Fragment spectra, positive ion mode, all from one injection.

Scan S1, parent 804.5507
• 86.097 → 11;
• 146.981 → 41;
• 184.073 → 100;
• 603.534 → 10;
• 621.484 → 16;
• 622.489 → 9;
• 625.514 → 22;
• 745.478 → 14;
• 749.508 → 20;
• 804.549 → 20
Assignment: Likely the lipid PC 38:7 (C46H78NO8P, [M+H]+). A better scan would help confirm this. Confidence 0.79. Eluted at 9.0 min.
Assigned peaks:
- m/z 86.097 C5H12N+
- m/z 184.073 C5H15NO4P+
- m/z 745.478 C43H70O8P+ loss of C3H9N
- m/z 749.508 C43H74O8P+ loss of C3H5N
- m/z 804.549 C46H79NO8P+ precursor

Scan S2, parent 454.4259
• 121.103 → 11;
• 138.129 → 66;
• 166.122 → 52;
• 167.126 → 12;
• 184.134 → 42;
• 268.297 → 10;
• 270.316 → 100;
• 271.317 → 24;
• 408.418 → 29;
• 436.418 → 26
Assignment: [M+H]+ of C28H55NO3; a weak lead is 10-(octadecylamino)-10-oxodecanoic acid, CCCCCCCCCCCCCCCCCCNC(=O)CCCCCCCCC(=O)O or something close to it. Class: Fatty Acyls. Confidence 0.68. Eluted at 9.2 min.
Possible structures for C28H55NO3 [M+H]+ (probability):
- 10-(octadecylamino)-10-oxodecanoic acid, CCCCCCCCCCCCCCCCCCNC(=O)CCCCCCCCC(=O)O 68%
- other 32%
Assigned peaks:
- m/z 138.129 C9H16N+
- m/z 166.122 C10H16NO+
- m/z 184.134 C10H18NO2+
- m/z 270.316 C18H40N+ loss of C10H16O3
- m/z 408.418 C27H54NO+ loss of CH2O2
- m/z 436.418 C28H54NO2+ loss of H2O

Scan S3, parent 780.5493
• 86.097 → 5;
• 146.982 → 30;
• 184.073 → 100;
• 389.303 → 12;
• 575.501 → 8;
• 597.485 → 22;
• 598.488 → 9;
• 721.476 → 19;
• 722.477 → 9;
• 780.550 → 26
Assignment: Tentative composition C42H80NNaO8P+. Class: Glycerophospholipids. Confidence 0.62. Eluted at 9.3 min.
Assigned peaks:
- m/z 86.097 C5H12N+
- m/z 146.982 C2H5NaO4P+
- m/z 721.476 C39H71NaO8P+ loss of C3H9N
- m/z 780.550 C42H80NNaO8P+ precursor

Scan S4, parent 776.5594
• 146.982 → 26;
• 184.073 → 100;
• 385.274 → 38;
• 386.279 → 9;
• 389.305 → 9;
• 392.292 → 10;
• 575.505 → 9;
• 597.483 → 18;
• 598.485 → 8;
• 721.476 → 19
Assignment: Tentative composition C45H79NO7P+. Confidence 0.53. Eluted at 9.4 min.
Assigned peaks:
- m/z 184.073 C5H15NO4P+
- m/z 389.305 C25H41O3+
- m/z 575.505 C37H67O4+

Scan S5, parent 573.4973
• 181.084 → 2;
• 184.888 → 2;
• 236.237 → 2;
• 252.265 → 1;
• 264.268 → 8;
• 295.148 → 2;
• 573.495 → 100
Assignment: Tentative composition C36H65N2O3+. Confidence 0.50. Eluted at 9.5 min.
Assigned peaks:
- m/z 236.237 C16H30N+
- m/z 264.268 C18H34N+
- m/z 573.495 C36H65N2O3+ precursor

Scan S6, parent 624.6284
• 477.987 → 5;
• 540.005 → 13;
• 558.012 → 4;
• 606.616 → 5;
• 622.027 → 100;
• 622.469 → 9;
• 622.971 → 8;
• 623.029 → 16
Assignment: Tentative composition C40H82NO3+. Some main peaks are unassigned, so the spectrum may be mixed. Eluted at 9.6 min.

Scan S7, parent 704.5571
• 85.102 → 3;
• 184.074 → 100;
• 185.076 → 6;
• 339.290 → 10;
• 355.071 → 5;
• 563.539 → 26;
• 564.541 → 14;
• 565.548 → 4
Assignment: Tentative composition C39H79NO7P+. Class: Glycerophospholipids. Confidence 0.87. Eluted at 9.6 min.
Assigned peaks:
- m/z 184.074 C5H15NO4P+
- m/z 339.290 C21H39O3+
- m/z 563.539 C37H71O3+ loss of C2H8NO4P

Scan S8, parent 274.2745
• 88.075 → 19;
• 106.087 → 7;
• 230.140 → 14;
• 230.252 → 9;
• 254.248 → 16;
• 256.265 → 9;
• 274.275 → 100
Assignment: [M+H]+ of C16H35NO2; a weak lead is Lauryldiethanolamine, CCCCCCCCCCCCN(CCO)CCO or something close to it. Eluted at 9.8 min.

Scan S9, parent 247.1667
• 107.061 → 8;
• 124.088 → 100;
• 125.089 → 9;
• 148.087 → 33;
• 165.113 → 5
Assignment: Tentative composition C12H19N6+. Confidence 0.74. Eluted at 9.8 min.
Assigned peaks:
- m/z 107.061 C6H7N2+ loss of C6H12N4
- m/z 124.088 C6H10N3+ loss of C6H9N3
- m/z 148.087 C8H10N3+ loss of C4H9N3
- m/z 165.113 C8H13N4+ loss of C4H6N2

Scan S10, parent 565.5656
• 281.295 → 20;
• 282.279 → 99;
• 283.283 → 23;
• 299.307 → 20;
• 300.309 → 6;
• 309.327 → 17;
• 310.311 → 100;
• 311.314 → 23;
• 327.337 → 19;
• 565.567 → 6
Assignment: Likely N-[2-(hexadecanoylamino)ethyl]octadecanamide, CCCCCCCCCCCCCCCCCC(=O)NCCNC(=O)CCCCCCCCCCCCCCC or a close isomer (C36H72N2O2, [M+H]+). Class: Fatty Acyls. Confidence 0.73. Eluted at 9.9 min.
Possible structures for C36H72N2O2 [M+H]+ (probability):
- N-[2-(hexadecanoylamino)ethyl]octadecanamide, CCCCCCCCCCCCCCCCCC(=O)NCCNC(=O)CCCCCCCCCCCCCCC 73%
- other 27%
Assigned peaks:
- m/z 281.295 C18H37N2+
- m/z 282.279 C18H36NO+
- m/z 299.307 C18H39N2O+
- m/z 309.327 C20H41N2+
- m/z 310.311 C20H40NO+
- m/z 327.337 C20H43N2O+
- m/z 565.567 C36H73N2O2+ precursor

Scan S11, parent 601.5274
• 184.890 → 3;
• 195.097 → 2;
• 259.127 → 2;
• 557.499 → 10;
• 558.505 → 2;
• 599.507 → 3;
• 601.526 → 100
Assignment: Reads as inorganic or metal-containing ion. A better scan would help confirm this. Confidence 0.78. Eluted at 10.0 min.

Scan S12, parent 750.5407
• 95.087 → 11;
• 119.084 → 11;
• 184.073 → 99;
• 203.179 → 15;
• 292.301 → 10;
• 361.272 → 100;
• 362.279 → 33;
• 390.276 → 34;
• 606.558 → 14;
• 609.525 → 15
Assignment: The ion is C43H77NO7P+. Class: Glycerophospholipids. A better scan would help confirm this. Confidence 0.98. Eluted at 10.0 min.
Assigned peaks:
- m/z 95.087 C7H11+
- m/z 119.084 C9H11+
- m/z 184.073 C5H15NO4P+
- m/z 203.179 C15H23+
- m/z 292.301 C20H38N+
- m/z 361.272 C23H37O3+
- m/z 362.279 C19H41NO3P+
- m/z 606.558 C42H72NO+ loss of CH5O6P
- m/z 609.525 C41H69O3+ loss of C2H8NO4P

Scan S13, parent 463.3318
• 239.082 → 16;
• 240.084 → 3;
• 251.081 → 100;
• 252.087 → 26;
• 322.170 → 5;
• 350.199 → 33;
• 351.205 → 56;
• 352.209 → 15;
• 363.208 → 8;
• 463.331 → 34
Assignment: [M+H]+ of C30H42N2O2; a weak lead is 1,4-bis(octylamino)anthracene-9,10-dione, CCCCCCCCNc1ccc(NCCCCCCCC)c2c1C(=O)c1ccccc1C2=O or something close to it. Class: Anthracenes. Confidence 0.52. Eluted at 10.2 min.
Possible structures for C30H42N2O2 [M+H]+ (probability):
- 1,4-bis(octylamino)anthracene-9,10-dione, CCCCCCCCNc1ccc(NCCCCCCCC)c2c1C(=O)c1ccccc1C2=O 26%
- 1,4-bis(2-ethylhexylamino)anthracene-9,10-dione, CCCCC(CC)CNc1ccc(NCC(CC)CCCC)c2c1C(=O)c1ccccc1C2=O 26%
- other 48%
Assigned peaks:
- m/z 239.082 C14H11N2O2+
- m/z 251.081 C15H11N2O2+
- m/z 351.205 C22H27N2O2+ loss of C8H16
- m/z 363.208 C23H27N2O2+ loss of C7H16
- m/z 463.331 C30H43N2O2+ precursor

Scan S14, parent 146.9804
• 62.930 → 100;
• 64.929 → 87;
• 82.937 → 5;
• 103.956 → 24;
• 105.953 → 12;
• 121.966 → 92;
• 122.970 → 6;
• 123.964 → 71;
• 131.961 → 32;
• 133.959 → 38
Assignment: Reads as inorganic or metal-containing ion. Confidence 0.80. Eluted at 10.4 min.

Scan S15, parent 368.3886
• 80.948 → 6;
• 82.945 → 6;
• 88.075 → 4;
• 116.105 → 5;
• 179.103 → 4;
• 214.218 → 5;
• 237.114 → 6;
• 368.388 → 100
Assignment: Tentative composition C24H50NO+. A better scan would help confirm this. Eluted at 10.4 min.

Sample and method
Organism or sample type: Homo sapiens
Mass spectrometer: maXis
Extract: methanol
Time: time point 6
Material: saliva
Title: SEED - Saliva Metabolomics
